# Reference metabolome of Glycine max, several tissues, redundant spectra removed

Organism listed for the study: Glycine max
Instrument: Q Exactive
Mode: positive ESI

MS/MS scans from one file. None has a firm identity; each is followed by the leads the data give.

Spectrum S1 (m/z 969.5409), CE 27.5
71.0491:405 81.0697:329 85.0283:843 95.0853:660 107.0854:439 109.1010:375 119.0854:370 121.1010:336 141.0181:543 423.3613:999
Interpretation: Tentatively CC(=O)OC1CC(C)(C)CC2C3=CCC4C5(C)CCC(OC6OC(C(=O)O)C(O)C(O)C6OC6OC(CO)C(O)C(O)C6OC6OC(C)C(O)C(O)C6O)C(C)(C)C5CCC4(C)C3(C)CCC12C or a related isomer (C50H80O18, [M+H]+). Likely class: Prenol lipids.
Peaks:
  m/z 71.0491 C4H7O+
  m/z 81.0697 C6H9+
  m/z 85.0283 C4H5O2+
  m/z 95.0853 C7H11+
  m/z 107.0854 C8H11+
  m/z 109.1010 C8H13+
  m/z 119.0854 C9H11+
  m/z 121.1010 C9H13+
  m/z 141.0181 C6H5O4+
  m/z 423.3613 C30H47O+

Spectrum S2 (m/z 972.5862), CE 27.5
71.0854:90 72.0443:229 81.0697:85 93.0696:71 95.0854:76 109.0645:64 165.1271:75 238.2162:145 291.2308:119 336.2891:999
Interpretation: By mass alone: 165.1271 C11H17O+, 109.0645 C7H9O+, 95.0854 C7H11+, 93.0696 C7H9+, 81.0697 C6H9+, 72.0443 C3H6NO+, 71.0854 C5H11+.

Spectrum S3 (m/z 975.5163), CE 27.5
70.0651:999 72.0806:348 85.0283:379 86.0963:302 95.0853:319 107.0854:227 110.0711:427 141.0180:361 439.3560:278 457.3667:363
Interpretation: By mass alone: 110.0711 C5H8N3+, 107.0854 C8H11+, 95.0853 C7H11+, 86.0963 C5H12N+, 85.0283 C4H5O2+, 72.0806 C4H10N+, 70.0651 C4H8N+.

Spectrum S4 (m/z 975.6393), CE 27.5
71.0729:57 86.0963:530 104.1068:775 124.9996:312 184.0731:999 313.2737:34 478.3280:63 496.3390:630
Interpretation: By mass alone: 104.1068 C5H14NO+, 86.0963 C5H12N+.

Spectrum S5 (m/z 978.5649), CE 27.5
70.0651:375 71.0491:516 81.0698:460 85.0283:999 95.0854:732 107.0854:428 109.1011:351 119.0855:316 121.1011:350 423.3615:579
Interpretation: By mass alone: 121.1011 C9H13+, 119.0855 C9H11+, 109.1011 C8H13+, 107.0854 C8H11+, 95.0854 C7H11+, 85.0283 C4H5O2+, 81.0698 C6H9+, 71.0491 C4H7O+, 70.0651 C4H8N+.

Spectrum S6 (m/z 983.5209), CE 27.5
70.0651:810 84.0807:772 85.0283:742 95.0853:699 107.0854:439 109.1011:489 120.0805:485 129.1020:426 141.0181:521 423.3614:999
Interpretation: By mass alone: 141.0181 C6H5O4+, 129.1020 C6H13N2O+, 120.0805 C8H10N+, 109.1011 C8H13+, 107.0854 C8H11+, 95.0853 C7H11+, 85.0283 C4H5O2+, 84.0807 C5H10N+, 70.0651 C4H8N+.

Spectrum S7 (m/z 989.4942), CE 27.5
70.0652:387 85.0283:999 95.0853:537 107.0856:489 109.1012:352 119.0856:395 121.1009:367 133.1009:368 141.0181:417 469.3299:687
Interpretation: By mass alone: 141.0181 C6H5O4+, 133.1009 C10H13+, 121.1009 C9H13+, 119.0856 C9H11+, 109.1012 C8H13+, 107.0856 C8H11+, 95.0853 C7H11+, 85.0283 C4H5O2+, 70.0652 C4H8N+.

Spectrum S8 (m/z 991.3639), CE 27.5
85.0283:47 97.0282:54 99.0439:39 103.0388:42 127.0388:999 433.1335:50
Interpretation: By mass alone: 127.0388 C6H7O3+, 97.0282 C5H5O2+.

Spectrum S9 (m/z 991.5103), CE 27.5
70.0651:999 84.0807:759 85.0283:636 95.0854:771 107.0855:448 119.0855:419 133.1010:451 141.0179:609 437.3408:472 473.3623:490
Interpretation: By mass alone: 133.1010 C10H13+, 119.0855 C9H11+, 107.0855 C8H11+, 95.0854 C7H11+, 85.0283 C4H5O2+, 84.0807 C5H10N+, 70.0651 C4H8N+.

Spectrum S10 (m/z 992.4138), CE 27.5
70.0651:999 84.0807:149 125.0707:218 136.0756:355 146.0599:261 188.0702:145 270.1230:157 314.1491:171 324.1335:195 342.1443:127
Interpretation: [M+H]+ of C50H57N9O13; probably Legumenin, CC(C)C1NC(=O)C2NC(=O)C(Cc3ccc(O)cc3)NC(=O)C3CCCN3C(=O)C3CC(Oc4ccc(cc4)CC(NC1=O)C(=O)NC(C(C)O)C(=O)NC(C(=O)O)Cc1cn2c2ccccc12)C(=O)N3 or a near isomer.
Peaks:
  m/z 70.0651 C4H8N+
  m/z 84.0807 C5H10N+
  m/z 125.0707 C6H9N2O+
  m/z 136.0756 C8H10NO+
  m/z 146.0599 C9H8NO+
  m/z 188.0702 C11H10NO2+
  m/z 270.1230 C15H16N3O2+
  m/z 314.1491 C17H20N3O3+
  m/z 324.1335 C18H18N3O3+
Possible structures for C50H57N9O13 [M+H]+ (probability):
  38% Legumenin, CC(C)C1NC(=O)C2NC(=O)C(Cc3ccc(O)cc3)NC(=O)C3CCCN3C(=O)C3CC(Oc4ccc(cc4)CC(NC1=O)C(=O)NC(C(C)O)C(=O)NC(C(=O)O)Cc1cn2c2ccccc12)C(=O)N3
  62% none of these

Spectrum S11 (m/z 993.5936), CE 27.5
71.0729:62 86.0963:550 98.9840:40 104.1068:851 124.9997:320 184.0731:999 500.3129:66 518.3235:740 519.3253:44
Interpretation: By mass alone: 104.1068 C5H14NO+, 86.0963 C5H12N+.

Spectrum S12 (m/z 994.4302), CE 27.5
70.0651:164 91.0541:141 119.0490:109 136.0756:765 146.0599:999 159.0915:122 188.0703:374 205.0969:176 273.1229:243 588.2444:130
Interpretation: By mass alone: 159.0915 C10H11N2+, 136.0756 C8H10NO+, 91.0541 C7H7+, 70.0651 C4H8N+.

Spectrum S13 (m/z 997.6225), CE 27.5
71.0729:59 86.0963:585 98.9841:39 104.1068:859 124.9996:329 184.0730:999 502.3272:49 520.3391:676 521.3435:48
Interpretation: By mass alone: 104.1068 C5H14NO+, 86.0963 C5H12N+.
